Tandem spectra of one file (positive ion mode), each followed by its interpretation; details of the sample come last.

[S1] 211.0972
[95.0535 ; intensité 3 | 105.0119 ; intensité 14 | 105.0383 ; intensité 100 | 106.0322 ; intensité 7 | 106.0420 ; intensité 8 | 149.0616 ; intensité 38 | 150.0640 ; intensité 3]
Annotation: Tentative composition C11H15O4+. Another ion of the same compound would help confirm this. Some main peaks are unassigned, so the spectrum may be mixed. tR 213 s.

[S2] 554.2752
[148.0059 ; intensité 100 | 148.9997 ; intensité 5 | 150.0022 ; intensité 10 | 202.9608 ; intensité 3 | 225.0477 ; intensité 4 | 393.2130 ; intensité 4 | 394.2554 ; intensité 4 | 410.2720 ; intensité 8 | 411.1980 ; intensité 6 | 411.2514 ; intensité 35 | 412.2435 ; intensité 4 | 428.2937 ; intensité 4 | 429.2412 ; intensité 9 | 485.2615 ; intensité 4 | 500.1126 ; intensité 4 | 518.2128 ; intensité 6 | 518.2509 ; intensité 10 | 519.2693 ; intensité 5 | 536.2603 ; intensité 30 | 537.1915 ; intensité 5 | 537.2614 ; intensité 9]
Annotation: Tentative composition C26H45NNaO8S+. Likely class: Steroids and steroid derivatives. tR 224 s.
Peaks:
- 148.0059 C4H6NO3S+
- 536.2603 C26H43NNaO7S+ loss of H2O

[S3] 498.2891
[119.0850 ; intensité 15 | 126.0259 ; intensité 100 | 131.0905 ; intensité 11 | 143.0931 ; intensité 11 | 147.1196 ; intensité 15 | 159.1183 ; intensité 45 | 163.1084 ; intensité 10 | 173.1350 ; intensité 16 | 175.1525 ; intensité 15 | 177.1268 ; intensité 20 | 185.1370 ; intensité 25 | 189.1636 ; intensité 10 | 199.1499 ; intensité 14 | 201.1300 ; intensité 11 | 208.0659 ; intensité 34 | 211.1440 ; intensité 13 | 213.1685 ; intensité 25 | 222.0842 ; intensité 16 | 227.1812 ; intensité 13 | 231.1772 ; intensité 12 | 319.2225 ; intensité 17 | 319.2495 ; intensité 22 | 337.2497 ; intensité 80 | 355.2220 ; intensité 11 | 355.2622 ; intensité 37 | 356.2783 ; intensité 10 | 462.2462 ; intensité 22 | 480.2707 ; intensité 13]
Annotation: Ion formula C26H44NO6S+; adduct and structure open. Likely class: Steroids and steroid derivatives. tR 231 s.
Peaks:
- 119.0850 C9H11+
- 147.1196 C8H19S+
- 173.1350 C10H21S+
- 175.1525 C10H23S+
- 177.1268 C12H17O+
- 185.1370 C11H21S+
- 189.1636 C14H21+
- 199.1499 C12H23S+
- 201.1300 C11H21OS+
- 213.1685 C13H25S+
- 231.1772 C13H27OS+
- 319.2495 C17H35O5+
- 337.2497 C24H33O+
- 355.2622 C24H35O2+
- 356.2783 C20H38NO4+

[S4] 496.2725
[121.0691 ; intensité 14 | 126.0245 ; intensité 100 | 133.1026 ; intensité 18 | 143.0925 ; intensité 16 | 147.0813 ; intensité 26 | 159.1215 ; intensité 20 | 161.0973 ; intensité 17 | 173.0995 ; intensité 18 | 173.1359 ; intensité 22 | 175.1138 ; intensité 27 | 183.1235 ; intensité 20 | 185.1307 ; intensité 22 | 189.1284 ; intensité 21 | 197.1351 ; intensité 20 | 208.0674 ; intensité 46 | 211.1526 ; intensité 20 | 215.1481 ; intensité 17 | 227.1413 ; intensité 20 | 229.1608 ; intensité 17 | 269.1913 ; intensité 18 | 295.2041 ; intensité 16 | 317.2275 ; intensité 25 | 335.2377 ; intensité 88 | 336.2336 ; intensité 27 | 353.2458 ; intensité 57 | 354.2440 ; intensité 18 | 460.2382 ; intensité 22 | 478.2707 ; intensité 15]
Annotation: Likely formula C26H41NO6S ([M+H]+, ion C26H42NO6S+). Likely class: Steroids and steroid derivatives. tR 274 s.
Peaks:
- 121.0691 C5H13OS+
- 147.0813 C10H11O+
- 159.1215 C9H19S+
- 161.0973 C11H13O+
- 173.0995 C9H17OS+
- 173.1359 C10H21S+
- 175.1138 C9H19OS+
- 185.1307 C14H17+
- 189.1284 C13H17O+
- 197.1351 C12H21S+
- 211.1526 C13H23S+
- 215.1481 C12H23OS+
- 227.1413 C16H19O+
- 229.1608 C13H25OS+
- 295.2041 C21H27O+
- 353.2458 C24H33O2+

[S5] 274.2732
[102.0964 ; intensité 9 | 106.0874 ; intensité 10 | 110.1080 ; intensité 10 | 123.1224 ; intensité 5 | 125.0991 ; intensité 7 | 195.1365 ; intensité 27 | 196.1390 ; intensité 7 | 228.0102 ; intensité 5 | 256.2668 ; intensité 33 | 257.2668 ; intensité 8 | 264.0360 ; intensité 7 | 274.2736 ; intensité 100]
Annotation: Tentative composition C16H36NO2+. A better scan would help confirm this. tR 285 s.

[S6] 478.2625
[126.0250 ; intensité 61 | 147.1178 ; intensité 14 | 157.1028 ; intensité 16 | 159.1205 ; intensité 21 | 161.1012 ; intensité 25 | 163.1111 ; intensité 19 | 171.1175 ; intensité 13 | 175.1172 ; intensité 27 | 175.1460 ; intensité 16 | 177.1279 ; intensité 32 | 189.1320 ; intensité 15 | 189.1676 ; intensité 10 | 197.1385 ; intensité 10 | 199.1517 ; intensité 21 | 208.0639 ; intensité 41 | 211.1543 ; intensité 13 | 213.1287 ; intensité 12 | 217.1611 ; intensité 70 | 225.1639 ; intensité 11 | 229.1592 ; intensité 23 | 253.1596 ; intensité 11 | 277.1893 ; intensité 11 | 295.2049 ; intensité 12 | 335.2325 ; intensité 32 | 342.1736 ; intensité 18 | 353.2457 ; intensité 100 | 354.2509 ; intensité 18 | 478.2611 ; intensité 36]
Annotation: Likely formula C26H39NO5S ([M+H]+, ion C26H40NO5S+). Likely class: Steroids and steroid derivatives. tR 294 s.
Possible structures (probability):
- CC(CCC(=O)NCCS(=O)(=O)O)C1CCC2C3C=CC4=CC(=O)CCC4(C)C3CCC12C as [M+H]+ (in silico), p=17%
- CC(CCC(=O)NCCS(=O)(=O)O)C1CCC2C3C(O)CC4=CC(=O)CCC4(C)C3CCC12C as [M+H-H2O]+, p=6%
- other, p=77%
Peaks:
- 147.1178 C11H15+
- 157.1028 C9H17S+
- 159.1205 C9H19S+
- 163.1111 C11H15O+
- 171.1175 C13H15+
- 177.1279 C12H17O+
- 189.1320 C10H21OS+
- 189.1676 C11H25S+
- 199.1517 C12H23S+
- 208.0639 C7H14NO4S+
- 217.1611 C12H25OS+
- 225.1639 C17H21+
- 229.1592 C16H21O+
- 295.2049 C21H27O+
- 342.1736 C17H28NO4S+
- 353.2457 C24H33O2+
- 478.2611 C26H40NO5S+ (precursor)

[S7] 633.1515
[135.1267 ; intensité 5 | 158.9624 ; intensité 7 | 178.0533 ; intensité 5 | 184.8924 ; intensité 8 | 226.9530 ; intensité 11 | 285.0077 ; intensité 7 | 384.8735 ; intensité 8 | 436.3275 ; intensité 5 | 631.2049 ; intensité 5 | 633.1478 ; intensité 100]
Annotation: Likely siloxane background ion. A better scan would help confirm this. tR 485 s.

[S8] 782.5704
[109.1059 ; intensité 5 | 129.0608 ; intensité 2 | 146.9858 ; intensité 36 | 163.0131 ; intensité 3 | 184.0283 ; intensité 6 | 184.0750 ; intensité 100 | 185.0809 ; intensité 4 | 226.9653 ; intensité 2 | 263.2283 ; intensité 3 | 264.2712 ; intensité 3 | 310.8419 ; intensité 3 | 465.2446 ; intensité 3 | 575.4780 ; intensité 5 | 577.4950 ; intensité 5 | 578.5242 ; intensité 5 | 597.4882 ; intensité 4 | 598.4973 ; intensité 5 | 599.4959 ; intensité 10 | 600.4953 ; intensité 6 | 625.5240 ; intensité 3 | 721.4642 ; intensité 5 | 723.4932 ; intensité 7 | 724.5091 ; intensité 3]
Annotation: Tentative composition C42H82NNaO8P+. tR 493 s.
Peaks:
- 184.0750 C12H10NO+
- 600.4953 C36H67NNaO4+
- 723.4932 C39H73NaO8P+ loss of C3H9N

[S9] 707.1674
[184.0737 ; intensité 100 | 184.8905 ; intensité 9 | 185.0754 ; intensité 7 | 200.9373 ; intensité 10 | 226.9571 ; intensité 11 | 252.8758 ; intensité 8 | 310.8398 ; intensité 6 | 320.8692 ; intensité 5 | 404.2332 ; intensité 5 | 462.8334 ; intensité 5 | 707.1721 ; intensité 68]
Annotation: Likely siloxane background ion. A better scan would help confirm this. tR 510 s.

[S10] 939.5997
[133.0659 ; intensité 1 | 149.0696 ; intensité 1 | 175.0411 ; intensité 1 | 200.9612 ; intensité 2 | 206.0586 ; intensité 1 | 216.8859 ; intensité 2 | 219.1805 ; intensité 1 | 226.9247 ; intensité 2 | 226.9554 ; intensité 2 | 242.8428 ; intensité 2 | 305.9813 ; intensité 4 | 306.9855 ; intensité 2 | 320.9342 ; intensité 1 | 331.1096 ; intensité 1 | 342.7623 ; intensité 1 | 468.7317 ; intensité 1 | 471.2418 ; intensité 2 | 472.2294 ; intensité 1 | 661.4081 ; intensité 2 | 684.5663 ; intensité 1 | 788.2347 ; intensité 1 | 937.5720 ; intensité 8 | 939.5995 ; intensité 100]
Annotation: Tentative composition C51H88O13P+. A better scan would help confirm this. tR 516 s.

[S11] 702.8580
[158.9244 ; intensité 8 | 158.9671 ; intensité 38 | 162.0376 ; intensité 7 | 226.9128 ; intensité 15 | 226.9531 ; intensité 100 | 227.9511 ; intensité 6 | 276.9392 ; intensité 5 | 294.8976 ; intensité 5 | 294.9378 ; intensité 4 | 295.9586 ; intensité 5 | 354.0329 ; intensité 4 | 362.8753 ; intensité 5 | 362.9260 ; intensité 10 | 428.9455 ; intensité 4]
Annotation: Reads as salt cluster ion (C7H14O21P2Na9+). A better scan would help confirm this. tR 609 s.

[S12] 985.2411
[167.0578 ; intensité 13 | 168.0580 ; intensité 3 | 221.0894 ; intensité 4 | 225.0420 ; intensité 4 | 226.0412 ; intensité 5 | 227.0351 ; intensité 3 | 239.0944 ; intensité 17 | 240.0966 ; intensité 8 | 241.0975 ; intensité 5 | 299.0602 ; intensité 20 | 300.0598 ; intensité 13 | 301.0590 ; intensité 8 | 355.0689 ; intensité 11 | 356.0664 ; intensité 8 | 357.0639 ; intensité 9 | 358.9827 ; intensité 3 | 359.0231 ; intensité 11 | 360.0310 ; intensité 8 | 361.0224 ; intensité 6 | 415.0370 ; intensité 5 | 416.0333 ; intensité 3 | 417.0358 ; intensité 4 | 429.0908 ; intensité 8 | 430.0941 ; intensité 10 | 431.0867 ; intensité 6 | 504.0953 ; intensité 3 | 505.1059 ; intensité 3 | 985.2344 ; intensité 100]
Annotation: Likely siloxane background ion. tR 631 s.

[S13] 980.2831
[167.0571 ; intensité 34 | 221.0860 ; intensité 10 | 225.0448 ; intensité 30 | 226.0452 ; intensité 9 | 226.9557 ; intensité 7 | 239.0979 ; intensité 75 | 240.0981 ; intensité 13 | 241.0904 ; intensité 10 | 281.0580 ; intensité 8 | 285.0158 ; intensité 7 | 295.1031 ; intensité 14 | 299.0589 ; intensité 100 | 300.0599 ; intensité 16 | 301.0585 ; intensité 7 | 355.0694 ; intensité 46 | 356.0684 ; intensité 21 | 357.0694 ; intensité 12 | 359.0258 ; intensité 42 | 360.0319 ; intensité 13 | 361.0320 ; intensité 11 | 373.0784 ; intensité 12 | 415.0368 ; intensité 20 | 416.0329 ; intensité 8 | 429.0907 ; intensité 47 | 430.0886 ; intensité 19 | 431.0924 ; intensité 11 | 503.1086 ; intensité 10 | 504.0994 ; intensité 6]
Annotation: Likely siloxane background ion. tR 632 s.

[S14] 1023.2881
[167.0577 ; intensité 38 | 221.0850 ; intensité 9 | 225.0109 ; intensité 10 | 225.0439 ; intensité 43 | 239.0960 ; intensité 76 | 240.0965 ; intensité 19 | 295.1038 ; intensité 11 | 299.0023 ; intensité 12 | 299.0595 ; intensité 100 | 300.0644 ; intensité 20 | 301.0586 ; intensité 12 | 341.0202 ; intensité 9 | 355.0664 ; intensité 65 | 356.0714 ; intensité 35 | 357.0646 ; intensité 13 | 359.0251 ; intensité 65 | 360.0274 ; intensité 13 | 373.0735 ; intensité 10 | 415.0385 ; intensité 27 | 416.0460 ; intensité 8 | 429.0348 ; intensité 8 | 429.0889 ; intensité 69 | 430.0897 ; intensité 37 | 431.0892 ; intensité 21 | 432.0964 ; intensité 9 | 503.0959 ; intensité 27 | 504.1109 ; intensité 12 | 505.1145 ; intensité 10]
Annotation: Likely siloxane background ion. A better scan would help confirm this. tR 635 s.

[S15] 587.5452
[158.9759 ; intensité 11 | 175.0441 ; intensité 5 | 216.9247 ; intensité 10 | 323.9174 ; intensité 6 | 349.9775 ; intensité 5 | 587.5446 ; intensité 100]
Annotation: Likely inorganic or metal-containing ion. A better scan would help confirm this. tR 636 s.

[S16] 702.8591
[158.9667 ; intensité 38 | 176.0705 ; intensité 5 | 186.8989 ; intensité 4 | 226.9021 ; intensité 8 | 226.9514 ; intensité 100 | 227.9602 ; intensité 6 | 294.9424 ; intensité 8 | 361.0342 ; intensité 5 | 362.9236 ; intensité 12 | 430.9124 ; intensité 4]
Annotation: Reads as salt cluster ion (C7H14O21P2Na9+). A better scan would help confirm this. tR 641 s.

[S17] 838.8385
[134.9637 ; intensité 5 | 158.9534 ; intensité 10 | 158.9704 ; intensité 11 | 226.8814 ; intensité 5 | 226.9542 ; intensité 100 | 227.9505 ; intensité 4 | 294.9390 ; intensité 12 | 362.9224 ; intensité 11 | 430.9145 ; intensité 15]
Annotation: Reads as salt cluster ion (C12H8O20F6Na11+). tR 643 s.

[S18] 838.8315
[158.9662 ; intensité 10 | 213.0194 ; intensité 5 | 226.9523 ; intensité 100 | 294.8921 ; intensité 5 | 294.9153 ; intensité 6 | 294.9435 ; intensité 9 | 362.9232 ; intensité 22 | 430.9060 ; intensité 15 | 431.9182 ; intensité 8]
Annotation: Reads as salt cluster ion (C12H8O20F6Na11+). tR 650 s.

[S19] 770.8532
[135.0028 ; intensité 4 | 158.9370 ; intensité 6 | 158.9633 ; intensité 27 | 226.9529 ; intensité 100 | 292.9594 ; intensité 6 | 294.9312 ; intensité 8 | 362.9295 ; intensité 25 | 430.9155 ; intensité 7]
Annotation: Reads as salt cluster ion (C11H7O18F6Na10+). A better scan would help confirm this. tR 657 s.

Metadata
Source given for the study: animalia
Mass spectrometer: maXis
Preparation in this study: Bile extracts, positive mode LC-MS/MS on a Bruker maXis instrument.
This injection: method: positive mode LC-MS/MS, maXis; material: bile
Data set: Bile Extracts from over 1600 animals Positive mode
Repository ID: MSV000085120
